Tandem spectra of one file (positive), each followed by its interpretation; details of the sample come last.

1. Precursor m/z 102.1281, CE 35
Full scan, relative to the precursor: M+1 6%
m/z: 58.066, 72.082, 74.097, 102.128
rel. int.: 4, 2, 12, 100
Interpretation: Precursor loses C2H4 to 74.097. Fragments: 74.097 C4H12N+, 72.082 C4H10N+, 58.066 C3H8N+. [M+H]+ of C6H15N, probably Triethylamine, CCN(CC)CC. Class: Organonitrogen compounds. RT 13.0 min.
Candidates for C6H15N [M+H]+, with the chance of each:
Triethylamine, CCN(CC)CC (0.77)
not listed (0.23)

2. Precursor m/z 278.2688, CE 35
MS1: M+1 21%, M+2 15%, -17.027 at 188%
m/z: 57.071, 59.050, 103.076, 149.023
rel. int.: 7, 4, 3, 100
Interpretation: Ion formula C15H36NO3+; adduct and structure open. This ion alone may not settle the call. RT 12.9 min.

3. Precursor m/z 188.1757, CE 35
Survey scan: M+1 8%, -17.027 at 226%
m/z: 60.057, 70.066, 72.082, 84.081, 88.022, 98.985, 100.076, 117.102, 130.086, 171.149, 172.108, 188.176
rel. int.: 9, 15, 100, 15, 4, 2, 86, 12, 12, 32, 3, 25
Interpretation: Precursor loses NH3 to 171.149. [M+H]+ of C9H21N3O; probably N1-Acetylspermidine, CC(=O)NCCCNCCCCN or a near isomer. Class: Carboximidic acids and derivatives. RT 12.9 min.
Candidates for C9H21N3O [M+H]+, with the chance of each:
N1-Acetylspermidine, CC(=O)NCCCNCCCCN (0.44)
not listed (0.56)

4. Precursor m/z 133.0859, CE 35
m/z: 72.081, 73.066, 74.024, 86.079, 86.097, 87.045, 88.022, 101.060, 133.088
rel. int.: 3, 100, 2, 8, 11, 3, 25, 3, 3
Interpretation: Precursor loses C2H4O2 to 73.066. The spectrum may be mixed. RT 12.7 min.

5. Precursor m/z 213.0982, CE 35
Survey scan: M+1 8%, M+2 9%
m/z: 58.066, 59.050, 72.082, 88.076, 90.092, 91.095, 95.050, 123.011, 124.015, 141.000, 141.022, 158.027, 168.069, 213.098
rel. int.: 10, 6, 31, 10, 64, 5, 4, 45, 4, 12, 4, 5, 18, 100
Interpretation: Ion formula C7H18NO4S+; adduct and structure open. Class: Organic sulfonic acids and derivatives. What was isolated is the M+1 isotope of that ion. RT 12.8 min.

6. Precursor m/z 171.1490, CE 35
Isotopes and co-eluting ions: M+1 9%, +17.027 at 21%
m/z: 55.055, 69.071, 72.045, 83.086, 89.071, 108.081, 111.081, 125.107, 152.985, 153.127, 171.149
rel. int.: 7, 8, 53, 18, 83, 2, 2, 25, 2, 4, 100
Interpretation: Precursor loses C2H6O to 125.107. C9H19N2O+; most likely C9H18N2O as [M+H]+. No structure assigned. RT 12.7 min.
Candidates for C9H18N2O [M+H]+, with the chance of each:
3-Cyclohexyl-1,1-dimethylurea, CN(C)C(=O)NC1CCCCC1 (0.27)
not listed (0.73)

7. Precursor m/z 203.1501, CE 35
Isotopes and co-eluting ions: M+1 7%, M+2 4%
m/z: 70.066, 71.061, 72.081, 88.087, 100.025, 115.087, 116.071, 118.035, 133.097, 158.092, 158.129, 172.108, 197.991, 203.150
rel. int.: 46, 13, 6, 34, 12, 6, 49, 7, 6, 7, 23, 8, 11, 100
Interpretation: Precursor loses CH5N to 172.108, CH3NO to 158.129, C2H7N to 158.092. Fragment formulas: 172.108 C7H14N3O2+, 158.129 C7H16N3O+, 116.071 C5H10NO2+, 88.087 C3H10N3+, 71.061 C3H7N2+, 70.066 C4H8N+. Tentatively Symmetric dimethylarginine, CN=C(NC)NCCCC(N)C(=O)O (C8H18N4O2, [M+H]+). Class: Carboxylic acids and derivatives. RT 12.7 min.
Candidates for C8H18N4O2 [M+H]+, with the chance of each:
Symmetric dimethylarginine, CN=C(NC)NCCCC(N)C(=O)O (0.52)
N,N-dimethylarginine, [H]N=C(NCCCC(N)C(=O)O)N(C)C (0.12)
not listed (0.36)

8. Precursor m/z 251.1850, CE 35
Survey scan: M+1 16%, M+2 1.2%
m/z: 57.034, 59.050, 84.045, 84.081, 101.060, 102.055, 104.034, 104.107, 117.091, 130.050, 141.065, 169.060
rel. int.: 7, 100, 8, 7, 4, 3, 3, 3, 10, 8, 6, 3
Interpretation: C12H27O5+; most likely C12H26O5 as [M+H]+. No structure assigned. Class: Organooxygen compounds. This scan alone may not settle the call. RT 12.8 min.
Candidates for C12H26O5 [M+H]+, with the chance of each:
Tetrapropylene glycol, CC(O)COC(C)COC(C)COC(C)CO (0.48)
CC(O)COCC(C)OC(C)COCC(C)O (0.06)
1-[2-[2-(2-hydroxypropoxy)propoxy]propoxy]propan-2-ol, CC(O)COCC(C)OCC(C)OCC(C)O (0.05)
3-[3-[3-(3-hydroxypropoxy)propoxy]propoxy]propan-1-ol, OCCCOCCCOCCCOCCCO (0.03)
not listed (0.38)

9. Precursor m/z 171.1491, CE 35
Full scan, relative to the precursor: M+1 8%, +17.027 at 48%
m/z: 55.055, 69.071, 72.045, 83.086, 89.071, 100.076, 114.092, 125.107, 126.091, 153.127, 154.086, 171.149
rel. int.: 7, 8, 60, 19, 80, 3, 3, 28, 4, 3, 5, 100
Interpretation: Precursor loses C2H6O to 125.107. Fragment formulas: 125.107 C7H13N2+, 89.071 C3H9N2O+, 83.086 C6H11+, 72.045 C3H6NO+. C9H19N2O+; most likely C9H18N2O as [M+H]+. No structure assigned. RT 12.9 min.
Candidates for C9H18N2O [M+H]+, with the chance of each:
3-Cyclohexyl-1,1-dimethylurea, CN(C)C(=O)NC1CCCCC1 (0.27)
not listed (0.73)

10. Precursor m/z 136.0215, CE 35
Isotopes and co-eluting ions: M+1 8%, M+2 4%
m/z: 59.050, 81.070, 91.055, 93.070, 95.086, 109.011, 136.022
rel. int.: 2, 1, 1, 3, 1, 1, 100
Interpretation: Precursor loses HCN to 109.011. Tentative composition C7H6NS+. The call may need more than this one scan. RT 12.7 min.

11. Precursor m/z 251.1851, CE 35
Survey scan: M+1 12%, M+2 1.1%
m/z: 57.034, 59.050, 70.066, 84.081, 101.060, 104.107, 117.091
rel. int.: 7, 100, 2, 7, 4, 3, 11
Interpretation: Fragment formulas: 117.091 C6H13O2+, 59.050 C3H7O+, 57.034 C3H5O+. Tentatively Tetrapropylene glycol, CC(O)COC(C)COC(C)COC(C)CO or a related isomer (C12H26O5, [M+H]+). Class: Organooxygen compounds. RT 12.9 min.
Candidates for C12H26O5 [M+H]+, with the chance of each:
Tetrapropylene glycol, CC(O)COC(C)COC(C)COC(C)CO (0.32)
CC(O)COCC(C)OC(C)COCC(C)O (0.07)
1-[2-[2-(2-hydroxypropoxy)propoxy]propoxy]propan-2-ol, CC(O)COCC(C)OCC(C)OCC(C)O (0.06)
3-[3-[3-(3-hydroxypropoxy)propoxy]propoxy]propan-1-ol, OCCCOCCCOCCCOCCCO (0.04)
not listed (0.51)

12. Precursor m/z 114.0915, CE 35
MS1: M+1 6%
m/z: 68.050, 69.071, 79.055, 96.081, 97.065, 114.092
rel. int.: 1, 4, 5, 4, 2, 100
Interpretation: Precursor loses NH3 to 97.065, H2O to 96.081, H2O + NH3 to 79.055, CH3NO to 69.071. Fragments: 96.081 C6H10N+, 79.055 C6H7+. [M+H]+ of C6H11NO, probably Caprolactam, OC1=NCCCCC1. RT 12.8 min.
Candidates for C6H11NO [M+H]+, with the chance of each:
Caprolactam, OC1=NCCCCC1 (0.72)
not listed (0.28)

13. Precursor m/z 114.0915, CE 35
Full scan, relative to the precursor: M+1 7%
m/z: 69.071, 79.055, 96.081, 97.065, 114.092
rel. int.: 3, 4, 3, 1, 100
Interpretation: Precursor loses NH3 to 97.065, H2O to 96.081, H2O + NH3 to 79.055, CH3NO to 69.071. Peaks explained: 97.065 C6H9O+, 96.081 C6H10N+, 79.055 C6H7+, 69.071 C5H9+. C6H12NO+; most likely C6H11NO as [M+H]+. No structure assigned. RT 12.9 min.
Candidates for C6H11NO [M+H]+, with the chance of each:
Caprolactam, OC1=NCCCCC1 (0.36)
not listed (0.64)

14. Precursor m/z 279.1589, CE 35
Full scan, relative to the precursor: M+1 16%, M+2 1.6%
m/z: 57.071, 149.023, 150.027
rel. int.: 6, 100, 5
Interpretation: Peaks explained: 149.023 C8H5O3+, 57.071 C4H9+. Tentatively Dibutyl phthalate, CCCCOC(=O)c1ccccc1C(=O)OCCCC or a related isomer (C16H22O4, [M+H]+). Class: Benzene and substituted derivatives. RT 12.9 min.
Candidates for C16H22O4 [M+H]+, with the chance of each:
Dibutyl phthalate, CCCCOC(=O)c1ccccc1C(=O)OCCCC (0.55)
Diisobutyl phthalate, CC(C)COC(=O)c1ccccc1C(=O)OCC(C)C (0.11)
not listed (0.34)

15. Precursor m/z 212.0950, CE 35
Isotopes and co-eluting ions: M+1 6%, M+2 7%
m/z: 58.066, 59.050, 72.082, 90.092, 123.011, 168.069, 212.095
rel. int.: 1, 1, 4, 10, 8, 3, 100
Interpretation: Assigned ions: 168.069 C5H14NO3S+, 123.011 C3H7O3S+, 90.092 C4H12NO+, 72.082 C4H10N+, 59.050 C3H7O+, 58.066 C3H8N+. Ion formula C7H18NO4S+; adduct and structure open. Class: Organic sulfonic acids and derivatives. RT 12.7 min.
Candidates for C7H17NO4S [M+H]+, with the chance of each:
C[N+](C)(CCO)CCCS(=O)(=O)[O-] (0.30)
not listed (0.70)

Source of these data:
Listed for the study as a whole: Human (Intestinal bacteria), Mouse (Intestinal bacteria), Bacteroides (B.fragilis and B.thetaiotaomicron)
Instrument: Thermo Q-Exactive HF
Treatment: 13C-labelled inulin tracer
Time: 24 h
Material: microbial cells
Method: HILIC-HRMS
This injection: sample source: Human feces
Dataset: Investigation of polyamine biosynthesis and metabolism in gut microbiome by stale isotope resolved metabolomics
